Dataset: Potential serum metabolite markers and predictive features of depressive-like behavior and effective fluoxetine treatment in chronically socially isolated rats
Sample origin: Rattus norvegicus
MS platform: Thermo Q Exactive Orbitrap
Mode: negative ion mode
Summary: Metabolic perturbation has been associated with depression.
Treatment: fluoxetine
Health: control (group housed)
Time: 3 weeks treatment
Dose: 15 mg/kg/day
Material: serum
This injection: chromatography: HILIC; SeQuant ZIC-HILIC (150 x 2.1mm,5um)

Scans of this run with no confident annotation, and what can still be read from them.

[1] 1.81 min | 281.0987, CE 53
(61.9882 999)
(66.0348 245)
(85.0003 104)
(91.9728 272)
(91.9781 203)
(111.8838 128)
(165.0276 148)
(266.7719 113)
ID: Ranked ion formulas (unconfirmed): C9H17N2O8- 0.40.

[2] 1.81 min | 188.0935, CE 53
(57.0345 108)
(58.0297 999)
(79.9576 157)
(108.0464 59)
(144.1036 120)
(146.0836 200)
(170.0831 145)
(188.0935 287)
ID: Likely formula C8H15NO4 ([M-H]-, ion C8H14NO4-). Class: Carboxylic acids and derivatives.
Peak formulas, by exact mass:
57.0345 = C3H5O-
58.0297 = C2H4NO-
108.0464 = C6H6NO- (loss of C2H8O3)
144.1036 = C7H14NO2- (loss of CO2)
146.0836 = C6H12NO3- (loss of C2H2O)
170.0831 = C8H12NO3- (loss of H2O)
188.0935 = C8H14NO4- precursor

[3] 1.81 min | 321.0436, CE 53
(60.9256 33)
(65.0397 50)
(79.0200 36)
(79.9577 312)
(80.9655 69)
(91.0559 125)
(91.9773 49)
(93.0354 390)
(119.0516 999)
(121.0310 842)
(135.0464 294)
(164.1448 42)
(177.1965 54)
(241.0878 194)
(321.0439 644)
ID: The ion is C15H13O6S-.

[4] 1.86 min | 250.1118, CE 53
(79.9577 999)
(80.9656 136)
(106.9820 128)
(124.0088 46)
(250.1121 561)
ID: Reads as calcium adduct ion (CaC12H20NO2-).

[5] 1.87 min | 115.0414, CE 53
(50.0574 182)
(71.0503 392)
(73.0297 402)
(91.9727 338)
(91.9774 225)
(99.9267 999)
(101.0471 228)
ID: No confident match or formula.

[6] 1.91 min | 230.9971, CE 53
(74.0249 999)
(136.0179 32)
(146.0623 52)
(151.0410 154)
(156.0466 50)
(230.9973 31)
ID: Tentative composition C8H7O6S-. Some main peaks are unassigned, so the spectrum may be mixed. The spectrum may be mixed.

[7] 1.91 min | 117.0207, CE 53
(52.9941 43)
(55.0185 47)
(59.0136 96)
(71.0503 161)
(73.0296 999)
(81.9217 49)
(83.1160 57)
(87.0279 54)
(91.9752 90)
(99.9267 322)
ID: Unassigned.

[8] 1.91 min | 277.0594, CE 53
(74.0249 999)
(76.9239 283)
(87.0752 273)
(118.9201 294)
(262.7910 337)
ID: Tentative composition C7H17O9S-. A better scan would help confirm this. Some main peaks are unassigned, so the spectrum may be mixed.

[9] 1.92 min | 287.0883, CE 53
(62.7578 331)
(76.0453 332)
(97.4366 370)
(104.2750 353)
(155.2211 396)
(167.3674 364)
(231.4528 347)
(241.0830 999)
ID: Tentative composition C11H15N2O7-. A better scan would help confirm this. Some main peaks are unassigned, so the spectrum may be mixed.

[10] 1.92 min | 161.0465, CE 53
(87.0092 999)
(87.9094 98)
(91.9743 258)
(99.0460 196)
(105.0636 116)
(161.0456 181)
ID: Unassigned.

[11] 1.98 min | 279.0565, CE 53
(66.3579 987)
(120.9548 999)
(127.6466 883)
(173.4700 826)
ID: Tentative composition C7H17O9S-. What was isolated is the M+2 isotope of that ion.

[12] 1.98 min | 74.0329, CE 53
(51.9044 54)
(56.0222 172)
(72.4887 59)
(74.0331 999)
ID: Tentative composition C3H5O2-. What was isolated is the M+1 isotope of that ion.

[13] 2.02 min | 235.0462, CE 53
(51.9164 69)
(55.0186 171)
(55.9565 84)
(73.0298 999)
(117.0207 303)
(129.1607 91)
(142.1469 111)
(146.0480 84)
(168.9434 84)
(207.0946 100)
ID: The ion is C8H11O8-. A better scan would help confirm this.
Peak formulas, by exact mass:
55.0186 = C3H3O-
73.0298 = C3H5O2-

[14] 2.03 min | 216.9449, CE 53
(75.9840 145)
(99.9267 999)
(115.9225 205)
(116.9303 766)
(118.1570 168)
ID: Reads as inorganic or metal-containing ion.

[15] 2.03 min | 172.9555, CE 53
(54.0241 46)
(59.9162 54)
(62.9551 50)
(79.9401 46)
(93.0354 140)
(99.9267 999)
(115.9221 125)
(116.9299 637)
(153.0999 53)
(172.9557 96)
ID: Reads as inorganic or metal-containing ion.

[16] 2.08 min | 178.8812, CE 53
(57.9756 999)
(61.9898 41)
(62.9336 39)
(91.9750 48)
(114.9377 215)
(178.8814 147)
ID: Reads as inorganic or metal-containing ion. A better scan would help confirm this.

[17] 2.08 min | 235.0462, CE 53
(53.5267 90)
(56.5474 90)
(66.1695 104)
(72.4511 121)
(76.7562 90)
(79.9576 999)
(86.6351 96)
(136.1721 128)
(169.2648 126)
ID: The ion is C8H11O8-. A better scan would help confirm this. Some main peaks are unassigned, so the spectrum may be mixed.

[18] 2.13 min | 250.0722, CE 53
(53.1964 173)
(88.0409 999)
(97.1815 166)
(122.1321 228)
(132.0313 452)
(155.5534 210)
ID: Likely Phenylacetylaspartic acid, O=C(O)CC(NC(=O)Cc1ccccc1)C(=O)O (C12H13NO5, [M-H]-). Class: Carboxylic acids and derivatives. A better scan would help confirm this.
Peak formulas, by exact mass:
88.0409 = C3H6NO2-
132.0313 = C4H6NO4- (piece *NC(CC(=O)O)C(=O)O)
Candidates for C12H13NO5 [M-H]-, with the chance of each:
Phenylacetylaspartic acid, O=C(O)CC(NC(=O)Cc1ccccc1)C(=O)O, p=77%
other, p=23%

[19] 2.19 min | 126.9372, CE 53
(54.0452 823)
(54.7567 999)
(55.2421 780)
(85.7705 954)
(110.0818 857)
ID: Reads as inorganic or metal-containing ion. A better scan would help confirm this.
